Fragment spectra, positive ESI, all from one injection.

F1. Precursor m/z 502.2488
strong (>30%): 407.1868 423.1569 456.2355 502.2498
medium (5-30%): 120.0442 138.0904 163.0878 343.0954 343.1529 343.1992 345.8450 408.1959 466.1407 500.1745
Ranked ion formulas (unconfirmed): C28H37KN3O3+, score 0.37. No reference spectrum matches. RT 139 s.

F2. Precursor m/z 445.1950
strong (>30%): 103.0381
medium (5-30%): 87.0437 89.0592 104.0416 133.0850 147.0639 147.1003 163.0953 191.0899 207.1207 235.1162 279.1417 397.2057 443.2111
Small ions: 103.0381 C4H7O3+, 89.0592 C4H9O2+, 87.0437 C4H7O2+. No formula scored well. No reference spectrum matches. RT 161 s.

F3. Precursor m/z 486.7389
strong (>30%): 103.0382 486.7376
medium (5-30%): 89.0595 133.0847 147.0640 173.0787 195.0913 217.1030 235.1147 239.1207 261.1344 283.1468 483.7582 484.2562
Small ions: 103.0382 C4H7O3+, 89.0595 C4H9O2+. Often a marker: 89.0595 (polyethylene glycol unit); isomers are possible. No formula scored well. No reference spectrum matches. RT 206 s.

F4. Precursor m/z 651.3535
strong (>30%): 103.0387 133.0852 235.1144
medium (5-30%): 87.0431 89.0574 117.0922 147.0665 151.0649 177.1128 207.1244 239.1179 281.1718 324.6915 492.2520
Small ions: 103.0387 C4H7O3+, 87.0431 C4H7O2+. No formula scored well. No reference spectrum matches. RT 222 s.

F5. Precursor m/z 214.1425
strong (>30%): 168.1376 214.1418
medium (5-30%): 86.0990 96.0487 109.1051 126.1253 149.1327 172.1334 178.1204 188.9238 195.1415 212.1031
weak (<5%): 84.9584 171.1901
Likely formula C11H19NO3 ([M+H]+, ion C11H20NO3+). RT 223 s.

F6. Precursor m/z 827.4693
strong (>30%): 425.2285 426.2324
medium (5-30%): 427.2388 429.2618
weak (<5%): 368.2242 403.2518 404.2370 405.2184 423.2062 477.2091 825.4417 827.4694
Ion formula probably C48H68NaO10+. Another ion of the same compound would help confirm this. Estimated probability 0.58. RT 234 s.
Assigned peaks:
827.4694 C48H68NaO10+ precursor
429.2618 C26H37O5+

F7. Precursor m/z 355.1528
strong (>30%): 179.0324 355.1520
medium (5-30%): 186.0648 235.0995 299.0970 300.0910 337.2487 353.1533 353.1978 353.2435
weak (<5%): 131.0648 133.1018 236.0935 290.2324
Likely formula C21H22O5 ([M+H]+, ion C21H23O5+). Estimated probability 0.90. RT 267 s.
Possible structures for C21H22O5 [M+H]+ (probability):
isoxanthohumol, COc1cc(O)c(CC=C(C)C)c2c1C(=O)CC(c1ccc(O)cc1)O2 0.14
C=C(C)CCc1c(O)cc(OC)c2c1OC(c1ccc(O)cc1)CC2=O 0.11
CC(C)=CCc1c(O)cc(CO)c2c1OC(c1ccc(O)cc1)CC2=O 0.06
not listed 0.69
Assigned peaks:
355.1520 C21H23O5+ precursor
179.0324 C9H7O4+

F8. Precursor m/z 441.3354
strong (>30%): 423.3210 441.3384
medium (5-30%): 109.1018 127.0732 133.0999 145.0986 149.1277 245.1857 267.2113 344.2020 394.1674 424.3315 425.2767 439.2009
Small ions: 133.0999 C10H13+. No formula scored well. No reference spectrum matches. RT 278 s.

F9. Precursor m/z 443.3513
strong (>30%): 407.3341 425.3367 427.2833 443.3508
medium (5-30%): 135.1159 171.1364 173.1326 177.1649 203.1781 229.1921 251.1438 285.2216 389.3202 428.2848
Composition C29H47O3+; not identified further. RT 305 s.

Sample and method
Organism: Homo sapiens
MS platform: maXis impact HD
Sample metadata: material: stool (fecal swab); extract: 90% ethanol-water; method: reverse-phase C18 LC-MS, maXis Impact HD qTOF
Project: American Gut Phase 1 - Metabolomics
